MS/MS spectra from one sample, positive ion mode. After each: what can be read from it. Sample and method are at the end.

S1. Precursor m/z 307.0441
84.043	7
84.081	8 = C5H10N+
96.069	11
97.074	6
116.018	16
126.019	7 = C5H4NO3+
126.103	15
128.984	7
130.051	8
142.033	7
162.020	11
170.093	100 = C7H12N3O2+
171.095	11
175.002	20 = C5H4KN4O+
191.024	8
237.029	7
241.129	7
291.066	6
Interpretation: Ion formula probably C10H12KN4O5+. This ion alone may not settle the call. (p = 0.62). Observed at 0.3 min.

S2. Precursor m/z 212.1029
68.052	3
95.061	26 = C5H7N2+ from *Cc1cncn1C
96.068	43
97.075	6
107.059	5 = C6H7N2+
109.076	100 = C6H9N2+
110.079	5
121.070	4
124.087	11 = C6H10N3+ (C3H4O3 lost)
125.071	4
126.102	8 = C6H12N3+ (C3H2O3 lost)
135.055	9 = C7H7N2O+ (C2H7NO2 lost)
150.103	3
153.066	33 = C7H9N2O2+ from *C(Cc1cncn1C)C(=O)O
166.097	7 = C8H12N3O+ (CH2O2 lost)
168.113	5 = C8H14N3O+ (CO2 lost)
170.092	11 = C7H12N3O2+ (C2H2O lost)
212.102	11 = precursor
Interpretation: Likely N-Acetyl-3-methylhistidine, CC(=O)NC(Cc1cncn1C)C(=O)O (C9H13N3O3, [M+H]+). (p = 0.78). Observed at 0.3 min.
Chance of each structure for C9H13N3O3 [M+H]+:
- N-Acetyl-3-methylhistidine, CC(=O)NC(Cc1cncn1C)C(=O)O (0.78)
- N-Acetyl-1-methyl-histidine, CC(=O)NC(Cc1cn(C)cn1)C(=O)O (0.03)
- other (0.19)

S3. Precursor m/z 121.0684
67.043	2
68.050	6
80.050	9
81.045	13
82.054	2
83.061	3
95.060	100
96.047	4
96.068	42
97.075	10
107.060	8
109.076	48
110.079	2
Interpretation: No formula scored well. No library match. Observed at 0.3 min.

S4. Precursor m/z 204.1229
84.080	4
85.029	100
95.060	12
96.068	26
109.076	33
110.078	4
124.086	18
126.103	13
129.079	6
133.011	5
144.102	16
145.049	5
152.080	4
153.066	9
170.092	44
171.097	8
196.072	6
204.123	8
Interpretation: Ion formula C9H18NO4+; adduct and structure open. Observed at 0.3 min.

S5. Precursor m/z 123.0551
68.050	5
78.035	29 = C5H4N+ (CH3NO lost)
79.041	3
80.050	78 = C5H6N+ (HNCO lost)
81.046	15
83.060	4
95.061	100 = C5H7N2+ (CO lost)
96.044	33 = C5H6NO+ (HCN lost)
96.068	60
97.049	3
97.074	10
105.045	5 = C6H5N2+ (H2O lost)
106.027	5
107.061	6
109.076	40
110.079	5
111.031	10
123.055	79 = precursor
Interpretation: Likely Nicotinamide, NC(=O)c1cccnc1 (C6H6N2O, [M+H]+). Class: Pyridines and derivatives. (p = 0.74). Observed at 0.4 min.
Chance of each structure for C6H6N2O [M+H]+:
- Nicotinamide, NC(=O)c1cccnc1 (0.74)
- 1,4-dihydrofuro[3,4-b]pyrrol-6-imine, N=C1OCc2cc[nH]c21 (0.08)
- Isonicotinamide, NC(=O)c1ccncc1 (0.06)
- 4H-furo[3,2-b]pyrrol-2-amine, Nc1cc2[nH]ccc2o1 (0.03)
- other (0.09)

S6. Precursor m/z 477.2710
109.075	2
124.087	2 = C6H10N3+
126.102	2 = C6H12N3+
153.066	3 = C7H9N2O2+
170.092	16 = C7H12N3O2+
171.093	2
180.112	2 = C9H14N3O+
195.137	4 = C10H17N3O+•
197.140	6 = C9H17N4O+
219.138	2 = C14H19O2+
224.103	3 = C10H14N3O3+
241.129	28 = C10H17N4O3+
242.130	4
405.176	3 = C19H25N4O6+ (C5H12 lost)
420.199	3
433.279	3 = C23H37N4O4+ (CO2 lost)
459.259	2 = C24H35N4O5+ (H2O lost)
477.271	100 = precursor
Interpretation: Likely formula C24H36N4O6 ([M+H]+, ion C24H37N4O6+). (p = 0.72). Observed at 4.3 min.

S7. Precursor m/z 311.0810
92.050	9 = C6H6N+ from *c1ccc(N)cc1
108.044	39 = C6H6NO+
109.048	3
127.051	3
141.054	5 = C7H9O3+
154.061	11 = C6H8N3O2+ from *Nc1cc(OC)nc(OC)n1
155.069	7
156.011	38 = C6H6NO2S+ from *S(=O)(=O)c1ccc(N)cc1
156.077	100 = C6H10N3O2+ from *Nc1cc(OC)nc(OC)n1
157.014	2
157.048	4
157.079	7
173.058	8
218.023	9 = C6H8N3O4S+ from *S(=O)(=O)Nc1cc(OC)nc(OC)n1
230.079	4
245.103	11 = C12H13N4O2+ (H2O2S lost)
311.081	17 = precursor
Interpretation: Likely Sulfadimethoxine, COc1cc(NS(=O)(=O)c2ccc(N)cc2)nc(OC)n1 (C12H14N4O4S, [M+H]+). (p = 0.79). Observed at 4.4 min.
Chance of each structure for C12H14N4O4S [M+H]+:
- Sulfadimethoxine, COc1cc(NS(=O)(=O)c2ccc(N)cc2)nc(OC)n1 (0.79)
- sulphamoprine, COc1cc(OC)nc(NS(=O)(=O)c2ccc(N)cc2)n1 (0.09)
- Sulfadoxine, COc1ncnc(NS(=O)(=O)c2ccc(N)cc2)c1OC (0.05)
- other (0.07)

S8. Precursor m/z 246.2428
70.067	2
88.076	10 = C4H10NO+
102.092	5 = C5H12NO+
106.086	12 = C4H12NO2+
154.073	4
202.221	5
228.232	15 = C14H30NO+ (H2O lost)
229.236	2
246.243	100 = precursor
Interpretation: Ion formula C14H32NO2+; adduct and structure open. This scan alone may not settle the call. (p = 0.98). Observed at 5.1 min.
Chance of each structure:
- 2-[decyl(2-hydroxyethyl)amino]ethanol, CCCCCCCCCCN(CCO)CCO as [M+H]+ (0.09)
- Myristic acid, CCCCCCCCCCCCCC(=O)O as [M+NH4]+ (0.06)
- other (0.85)

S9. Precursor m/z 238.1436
91.057	3
94.064	2
108.080	2
109.065	9 = C7H9O+
119.086	7 = C9H11+
121.090	3
135.105	4
136.112	33 = C9H14N+
137.096	4 = C9H13O+
137.117	4
148.075	25 = C9H10NO+ (C4H10O2 lost)
149.081	4
150.127	5 = C10H16N+ (C3H4O3 lost)
162.094	3
178.122	100 = C11H16NO+ (C2H4O2 lost)
179.124	11
238.143	12 = precursor
Interpretation: Likely formula C13H19NO3 ([M+H]+, ion C13H20NO3+). (p = 0.88). Observed at 5.5 min.

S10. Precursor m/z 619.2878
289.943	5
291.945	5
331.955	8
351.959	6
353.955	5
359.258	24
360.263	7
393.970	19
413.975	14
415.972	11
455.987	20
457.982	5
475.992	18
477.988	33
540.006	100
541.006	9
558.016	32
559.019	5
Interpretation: Ion formula probably C29H48O12P+. This ion alone may not settle the call. Much of the strong signal is not assigned to this ion. Observed at 6.2 min.

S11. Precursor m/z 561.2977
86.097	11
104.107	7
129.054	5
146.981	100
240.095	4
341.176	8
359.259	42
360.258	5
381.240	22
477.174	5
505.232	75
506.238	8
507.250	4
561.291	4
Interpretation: Fragments with one fitting formula: 104.107 C5H14NO+, 86.097 C5H12N+. No formula scored well. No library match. Observed at 6.5 min.

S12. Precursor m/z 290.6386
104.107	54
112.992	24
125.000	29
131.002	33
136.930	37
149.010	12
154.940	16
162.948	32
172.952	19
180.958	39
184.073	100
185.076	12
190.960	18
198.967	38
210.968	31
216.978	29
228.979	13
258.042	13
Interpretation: No formula scored well. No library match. Observed at 6.6 min.

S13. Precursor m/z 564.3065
86.096	3
104.107	30 = C5H14NO+
105.110	3
146.981	23 = C2H5NaO4P+
184.073	5
341.181	6
359.257	5 = C23H35O3+
381.237	3
461.204	3
477.167	4
505.232	100 = C25H39NaO7P+ (C3H9N lost)
506.236	29
507.238	7
524.312	4
561.292	2
564.308	13
Interpretation: Probably LPC 20:5, C28H48NO7P, as [M+Na]+. (p = 0.73). Observed at 6.6 min.

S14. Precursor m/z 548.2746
120.965	5
145.998	5 = C2H6NNaO3P+
184.073	11
195.001	8
367.195	7
385.273	15
407.256	7
425.265	10
426.269	5
487.222	14 = C25H37NaO6P+ (C2H7NO lost)
488.223	5
503.185	12
504.192	4
505.234	100 = C25H39NaO7P+ (C2H5N lost)
506.237	30
507.239	6
521.196	9
548.275	13 = precursor
Interpretation: Ion formula probably C27H44NNaO7P+. (p = 0.79). Observed at 6.8 min.

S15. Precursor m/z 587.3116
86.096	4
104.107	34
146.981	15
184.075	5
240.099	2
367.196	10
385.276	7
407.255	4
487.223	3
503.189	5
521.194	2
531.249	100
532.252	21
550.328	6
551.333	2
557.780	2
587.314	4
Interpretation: Losses from the precursor: C4H8 to 531.249. Fragments with one fitting formula: 104.107 C5H14NO+. No formula scored well. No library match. Observed at 6.8 min.

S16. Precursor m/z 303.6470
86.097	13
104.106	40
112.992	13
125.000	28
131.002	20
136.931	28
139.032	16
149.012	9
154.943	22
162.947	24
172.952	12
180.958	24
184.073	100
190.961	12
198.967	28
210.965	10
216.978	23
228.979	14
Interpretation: Fragments with one fitting formula: 86.097 C5H12N+. No formula scored well. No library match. Observed at 6.8 min.

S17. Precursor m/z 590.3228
86.096	4 = C5H12N+
104.107	31 = C5H14NO+
105.111	3
146.981	15 = C2H5NaO4P+
184.074	4
240.098	2
367.195	6
385.272	6
407.256	3
487.219	2
503.188	5
531.249	100 = C27H41NaO7P+ (C3H9N lost)
532.251	32
533.257	6
550.329	4 = C30H49NO6P+ (HNaO lost)
587.311	2
590.322	14
Interpretation: A weak lead: LPC 22:6, C30H50NO7P, [M+Na]+. (p = 0.62). Observed at 6.9 min.

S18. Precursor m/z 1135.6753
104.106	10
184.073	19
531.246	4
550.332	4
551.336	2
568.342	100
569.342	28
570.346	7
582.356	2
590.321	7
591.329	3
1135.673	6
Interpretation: Ion formula C60H101N2O14P2+; adduct and structure open. Much of the strong signal is not assigned to this ion. Observed at 6.9 min.

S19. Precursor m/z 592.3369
104.107	20 = C5H14NO+
146.982	10 = C2H5NaO4P+
184.072	8
387.287	6 = C23H40NaO3+
388.294	4
489.244	3
505.203	3
531.249	4
532.256	3
533.265	100 = C27H43NaO7P+ (C3H9N lost)
534.267	35
535.267	7
592.340	17 = precursor
Interpretation: A weak lead: LPC 22:5, C30H52NO7P, [M+Na]+. (p = 0.55). Observed at 7.0 min.

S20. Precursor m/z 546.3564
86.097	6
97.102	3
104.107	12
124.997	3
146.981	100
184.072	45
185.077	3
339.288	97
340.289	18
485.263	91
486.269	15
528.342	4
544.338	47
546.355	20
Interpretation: Ion formula C28H53NO7P+; adduct and structure open. Observed at 7.1 min.

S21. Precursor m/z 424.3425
83.087	4
85.028	69 = C4H5O2+
86.033	3
93.072	3
95.084	4
97.102	3
121.102	3 = C9H13+
123.118	3 = C9H15+
129.078	3
133.101	4 = C10H13+
135.116	5 = C10H15+
144.099	13
145.100	4
263.235	4
365.274	3
424.343	100 = precursor
Interpretation: Ion formula C25H46NO4+; adduct and structure open. This scan alone may not settle the call. (p = 0.98). Observed at 7.2 min.

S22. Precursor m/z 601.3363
98.986	3
155.010	15 = C3H8O5P+
173.023	3
184.074	4
261.038	3
267.268	5 = C18H35O+
335.077	3
341.234	2
341.305	100 = C21H41O3+
342.310	28
343.307	3
Interpretation: Probably LPI 18:0, C27H53O12P, as [M+H]+. (p = 0.78). Observed at 7.4 min.

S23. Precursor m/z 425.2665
85.028	40 = C4H5O2+
144.103	7
367.190	6
369.302	12
370.306	5
425.266	100 = precursor
Interpretation: Likely formula C20H41O7P ([M+H]+, ion C20H42O7P+). This scan alone may not settle the call. (p = 0.73). Observed at 8.0 min.
Chance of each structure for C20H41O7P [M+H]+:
- CCCCCCCCCCCCCCCC(=O)OCC(O)COP(=O)(O)OC (0.31)
- CCCCCCCCCC(=O)OC(CCCCCC)COP(=O)(O)OCCO (0.03)
- other (0.66)

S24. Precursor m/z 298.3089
102.089	4
116.108	5 = C6H14NO+
130.119	2
256.264	47 = C16H34NO+ (C3H6 lost)
257.266	12
298.310	100 = precursor
Interpretation: Likely formula C19H39NO ([M+H]+, ion C19H40NO+). This scan alone may not settle the call. (p = 0.91). Observed at 9.3 min.
Chance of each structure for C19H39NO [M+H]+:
- Hexadecanoic acid propylamide, CCCCCCCCCCCCCCCC(=O)NCCC (0.10)
- other (0.90)

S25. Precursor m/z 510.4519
85.029	31 = C4H5O2+
97.101	3 = C7H13+
111.119	3
144.098	4
255.163	3
452.382	3
508.584	8
510.451	100 = precursor
Interpretation: Ion formula probably C31H60NO4+. This scan alone may not settle the call. (p = 0.87). Observed at 9.6 min.

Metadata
Source given for the study: food metagenome
MS platform: maXis
Sample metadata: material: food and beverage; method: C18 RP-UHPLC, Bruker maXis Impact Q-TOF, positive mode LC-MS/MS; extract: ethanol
Data set: Global Foodomics dataset 3500
